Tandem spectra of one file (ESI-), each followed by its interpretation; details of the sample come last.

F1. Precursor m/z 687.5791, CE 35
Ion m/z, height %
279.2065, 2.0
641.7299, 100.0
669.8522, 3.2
Tentative composition C40H79O8-. A better scan would help confirm this. Some main peaks are unassigned, so the spectrum may be mixed. Elutes at 6170 s.

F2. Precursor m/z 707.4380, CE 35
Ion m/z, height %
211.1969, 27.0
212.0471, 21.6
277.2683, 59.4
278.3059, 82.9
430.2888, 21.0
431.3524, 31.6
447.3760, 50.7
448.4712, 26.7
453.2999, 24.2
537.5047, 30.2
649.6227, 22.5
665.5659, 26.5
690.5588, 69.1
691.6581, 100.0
Tentative composition C39H63O11-. This ion alone may not settle the call. Some main peaks are unassigned, so the spectrum may be mixed. Elutes at 6045 s.

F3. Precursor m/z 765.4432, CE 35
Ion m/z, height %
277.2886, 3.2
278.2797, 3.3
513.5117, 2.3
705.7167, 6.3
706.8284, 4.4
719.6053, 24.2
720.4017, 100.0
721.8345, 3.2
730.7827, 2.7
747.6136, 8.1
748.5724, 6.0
Tentative composition C41H65O13-. A better scan would help confirm this. Some main peaks are unassigned, so the spectrum may be mixed. Elutes at 6053 s.

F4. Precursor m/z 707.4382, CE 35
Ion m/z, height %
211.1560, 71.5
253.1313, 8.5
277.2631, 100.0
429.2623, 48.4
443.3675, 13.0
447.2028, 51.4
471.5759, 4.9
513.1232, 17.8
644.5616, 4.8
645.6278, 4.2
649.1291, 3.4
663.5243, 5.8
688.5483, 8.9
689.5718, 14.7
Tentative composition C39H63O11-. This ion alone may not settle the call. Some main peaks are unassigned, so the spectrum may be mixed. Elutes at 6028 s.

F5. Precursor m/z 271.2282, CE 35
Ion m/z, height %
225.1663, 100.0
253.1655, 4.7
Composition C16H31O3-; not identified further. A better scan would help confirm this. Some main peaks are unassigned, so the spectrum may be mixed. Elutes at 6065 s.

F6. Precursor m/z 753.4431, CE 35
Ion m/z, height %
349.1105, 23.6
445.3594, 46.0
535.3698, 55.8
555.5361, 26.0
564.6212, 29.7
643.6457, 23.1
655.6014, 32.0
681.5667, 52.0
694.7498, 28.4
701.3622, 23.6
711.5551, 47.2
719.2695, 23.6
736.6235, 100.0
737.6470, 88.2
Tentative composition C40H65O13-. A better scan would help confirm this. Some main peaks are unassigned, so the spectrum may be mixed. Elutes at 6044 s.

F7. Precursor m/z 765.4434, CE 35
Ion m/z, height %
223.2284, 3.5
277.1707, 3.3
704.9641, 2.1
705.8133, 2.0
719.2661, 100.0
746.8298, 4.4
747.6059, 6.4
Tentative composition C41H65O13-. A better scan would help confirm this. Some main peaks are unassigned, so the spectrum may be mixed. Elutes at 6049 s.

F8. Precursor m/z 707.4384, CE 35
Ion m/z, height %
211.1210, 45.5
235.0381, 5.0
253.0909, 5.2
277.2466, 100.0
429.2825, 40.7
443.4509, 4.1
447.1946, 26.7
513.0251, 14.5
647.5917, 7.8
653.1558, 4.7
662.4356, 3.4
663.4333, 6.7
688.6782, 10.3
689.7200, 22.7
Tentative composition C39H63O11-. This ion alone may not settle the call. Some main peaks are unassigned, so the spectrum may be mixed. Elutes at 6055 s.

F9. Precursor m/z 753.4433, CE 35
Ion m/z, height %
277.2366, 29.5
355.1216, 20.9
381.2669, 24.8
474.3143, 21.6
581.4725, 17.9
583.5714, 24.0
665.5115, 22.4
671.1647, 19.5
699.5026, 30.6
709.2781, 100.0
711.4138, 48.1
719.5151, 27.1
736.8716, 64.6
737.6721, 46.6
Tentative composition C40H65O13-. A better scan would help confirm this. Some main peaks are unassigned, so the spectrum may be mixed. Elutes at 6041 s.

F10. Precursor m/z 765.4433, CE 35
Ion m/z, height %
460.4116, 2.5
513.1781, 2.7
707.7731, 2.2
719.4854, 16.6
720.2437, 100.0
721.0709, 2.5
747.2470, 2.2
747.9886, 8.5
Tentative composition C41H65O13-. A better scan would help confirm this. Some main peaks are unassigned, so the spectrum may be mixed. Elutes at 6059 s.

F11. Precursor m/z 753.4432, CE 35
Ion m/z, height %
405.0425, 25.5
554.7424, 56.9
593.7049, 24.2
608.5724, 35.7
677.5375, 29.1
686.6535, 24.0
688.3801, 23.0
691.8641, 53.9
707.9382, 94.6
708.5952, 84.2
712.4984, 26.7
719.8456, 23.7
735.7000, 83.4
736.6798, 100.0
Tentative composition C40H65O13-. Some main peaks are unassigned, so the spectrum may be mixed. Elutes at 6032 s.

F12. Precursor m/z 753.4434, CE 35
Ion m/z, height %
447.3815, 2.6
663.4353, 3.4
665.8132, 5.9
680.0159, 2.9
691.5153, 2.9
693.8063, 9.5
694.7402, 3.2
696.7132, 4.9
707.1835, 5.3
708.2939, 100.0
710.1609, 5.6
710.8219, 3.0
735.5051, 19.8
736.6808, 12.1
Tentative composition C40H65O13-. A better scan would help confirm this. Some main peaks are unassigned, so the spectrum may be mixed. Elutes at 6055 s.

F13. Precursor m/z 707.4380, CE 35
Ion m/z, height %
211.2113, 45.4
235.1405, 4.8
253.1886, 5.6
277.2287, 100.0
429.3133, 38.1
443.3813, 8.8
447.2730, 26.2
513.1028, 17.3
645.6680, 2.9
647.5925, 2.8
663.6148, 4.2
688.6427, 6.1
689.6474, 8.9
Tentative composition C39H63O11-. This ion alone may not settle the call. Some main peaks are unassigned, so the spectrum may be mixed. Elutes at 6051 s.

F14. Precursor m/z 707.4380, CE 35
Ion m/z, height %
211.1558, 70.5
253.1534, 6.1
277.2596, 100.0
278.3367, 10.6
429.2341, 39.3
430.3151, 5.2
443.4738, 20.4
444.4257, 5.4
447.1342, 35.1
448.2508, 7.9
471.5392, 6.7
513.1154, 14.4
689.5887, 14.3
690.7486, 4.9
Tentative composition C39H63O11-. This ion alone may not settle the call. Some main peaks are unassigned, so the spectrum may be mixed. Elutes at 6032 s.

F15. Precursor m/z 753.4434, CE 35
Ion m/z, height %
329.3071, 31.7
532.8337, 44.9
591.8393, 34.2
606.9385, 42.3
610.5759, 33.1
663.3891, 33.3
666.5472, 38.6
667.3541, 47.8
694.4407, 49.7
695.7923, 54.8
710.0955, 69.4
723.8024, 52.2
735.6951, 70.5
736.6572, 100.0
Tentative composition C40H65O13-. A better scan would help confirm this. Some main peaks are unassigned, so the spectrum may be mixed. Elutes at 6029 s.

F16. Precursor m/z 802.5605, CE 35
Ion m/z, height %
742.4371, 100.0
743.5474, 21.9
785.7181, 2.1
Tentative composition C43H81NO10P-. Some main peaks are unassigned, so the spectrum may be mixed. Elutes at 6113 s.

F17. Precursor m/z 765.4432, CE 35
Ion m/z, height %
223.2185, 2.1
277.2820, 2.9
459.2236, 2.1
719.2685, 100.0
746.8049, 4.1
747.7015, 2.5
Tentative composition C41H65O13-. A better scan would help confirm this. Some main peaks are unassigned, so the spectrum may be mixed. Elutes at 6052 s.

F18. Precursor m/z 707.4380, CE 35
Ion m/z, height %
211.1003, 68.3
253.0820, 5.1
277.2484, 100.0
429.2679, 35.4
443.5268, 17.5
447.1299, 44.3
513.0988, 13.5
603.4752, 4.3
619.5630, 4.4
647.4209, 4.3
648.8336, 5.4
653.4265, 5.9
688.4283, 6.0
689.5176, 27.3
Tentative composition C39H63O11-. This ion alone may not settle the call. Some main peaks are unassigned, so the spectrum may be mixed. Elutes at 6026 s.

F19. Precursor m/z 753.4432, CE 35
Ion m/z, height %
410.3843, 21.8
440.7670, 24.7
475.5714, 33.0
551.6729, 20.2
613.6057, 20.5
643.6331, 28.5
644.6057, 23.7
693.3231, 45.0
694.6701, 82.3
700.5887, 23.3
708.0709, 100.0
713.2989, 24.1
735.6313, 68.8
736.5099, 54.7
Tentative composition C40H65O13-. A better scan would help confirm this. Some main peaks are unassigned, so the spectrum may be mixed. Elutes at 6034 s.

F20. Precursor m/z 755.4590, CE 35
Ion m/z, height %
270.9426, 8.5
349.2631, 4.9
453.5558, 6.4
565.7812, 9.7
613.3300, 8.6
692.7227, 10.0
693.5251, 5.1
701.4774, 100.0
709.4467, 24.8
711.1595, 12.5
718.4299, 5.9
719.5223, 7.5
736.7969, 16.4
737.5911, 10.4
Tentative composition C40H67O13-. Some main peaks are unassigned, so the spectrum may be mixed. Elutes at 6158 s.

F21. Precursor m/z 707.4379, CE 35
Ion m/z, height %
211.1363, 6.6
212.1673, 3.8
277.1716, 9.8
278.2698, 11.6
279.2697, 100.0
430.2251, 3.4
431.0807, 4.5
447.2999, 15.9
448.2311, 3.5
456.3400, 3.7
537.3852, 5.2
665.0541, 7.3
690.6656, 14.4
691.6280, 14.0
Tentative composition C39H63O11-. This ion alone may not settle the call. Estimated probability 0.73. Elutes at 6042 s.
Peak assignments: 279.2697: C19H35O-

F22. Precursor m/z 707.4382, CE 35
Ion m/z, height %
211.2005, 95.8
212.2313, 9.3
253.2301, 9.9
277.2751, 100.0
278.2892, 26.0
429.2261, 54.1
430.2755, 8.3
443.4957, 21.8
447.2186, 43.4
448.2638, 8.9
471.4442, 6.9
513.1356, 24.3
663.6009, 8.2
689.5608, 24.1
Tentative composition C39H63O11-. This ion alone may not settle the call. Some main peaks are unassigned, so the spectrum may be mixed. Elutes at 6029 s.

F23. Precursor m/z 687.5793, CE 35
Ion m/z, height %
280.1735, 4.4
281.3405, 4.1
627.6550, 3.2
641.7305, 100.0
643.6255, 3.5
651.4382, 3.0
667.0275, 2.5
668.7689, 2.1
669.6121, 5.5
Likely inorganic or metal-containing ion. Estimated probability 0.65. Elutes at 6145 s.

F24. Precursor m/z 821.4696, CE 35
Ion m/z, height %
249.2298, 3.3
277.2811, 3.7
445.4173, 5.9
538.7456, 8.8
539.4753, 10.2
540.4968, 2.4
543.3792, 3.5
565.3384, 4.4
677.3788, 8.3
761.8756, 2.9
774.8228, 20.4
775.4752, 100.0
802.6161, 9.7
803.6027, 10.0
Tentative composition C44H69O14-. Elutes at 6092 s.

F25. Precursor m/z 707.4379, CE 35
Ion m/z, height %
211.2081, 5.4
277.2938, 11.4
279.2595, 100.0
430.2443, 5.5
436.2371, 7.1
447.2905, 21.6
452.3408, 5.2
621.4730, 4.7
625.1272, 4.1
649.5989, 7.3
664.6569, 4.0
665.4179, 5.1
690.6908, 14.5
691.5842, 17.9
Tentative composition C39H63O11-. This ion alone may not settle the call. Some main peaks are unassigned, so the spectrum may be mixed. Elutes at 6047 s.

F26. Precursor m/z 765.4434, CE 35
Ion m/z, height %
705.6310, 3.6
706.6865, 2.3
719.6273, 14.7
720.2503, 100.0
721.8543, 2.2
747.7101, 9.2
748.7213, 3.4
Tentative composition C41H65O13-. A better scan would help confirm this. Some main peaks are unassigned, so the spectrum may be mixed. Elutes at 6057 s.

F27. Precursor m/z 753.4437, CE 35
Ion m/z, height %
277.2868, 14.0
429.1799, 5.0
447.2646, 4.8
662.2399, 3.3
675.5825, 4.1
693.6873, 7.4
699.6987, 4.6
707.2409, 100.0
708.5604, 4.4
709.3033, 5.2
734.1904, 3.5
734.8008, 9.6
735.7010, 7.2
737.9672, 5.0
Tentative composition C40H65O13-. A better scan would help confirm this. Some main peaks are unassigned, so the spectrum may be mixed. Elutes at 6057 s.

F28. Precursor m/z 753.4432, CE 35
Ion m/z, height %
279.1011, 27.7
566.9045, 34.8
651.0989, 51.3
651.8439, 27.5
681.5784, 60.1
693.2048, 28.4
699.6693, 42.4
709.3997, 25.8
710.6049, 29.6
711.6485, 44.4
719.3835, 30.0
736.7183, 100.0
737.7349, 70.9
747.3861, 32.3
Tentative composition C40H65O13-. Some main peaks are unassigned, so the spectrum may be mixed. Elutes at 6039 s.

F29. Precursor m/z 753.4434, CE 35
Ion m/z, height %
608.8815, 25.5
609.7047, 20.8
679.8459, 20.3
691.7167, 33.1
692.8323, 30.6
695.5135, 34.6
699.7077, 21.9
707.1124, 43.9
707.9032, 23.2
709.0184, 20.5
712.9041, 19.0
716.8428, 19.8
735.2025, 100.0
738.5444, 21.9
Tentative composition C40H65O13-. A better scan would help confirm this. Some main peaks are unassigned, so the spectrum may be mixed. Elutes at 6029 s.

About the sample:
Listed for the study as a whole: Petroselinum crispum, blank sample
MS platform: LTQ-FT (Thermo Fisher Scientific)
This injection: cultivar: Paramount; organism: Petroselinum crispum; treatment: greenhouse grown, 34S labeled; tissue: shoot
Project: LC-MS analysis of parsley
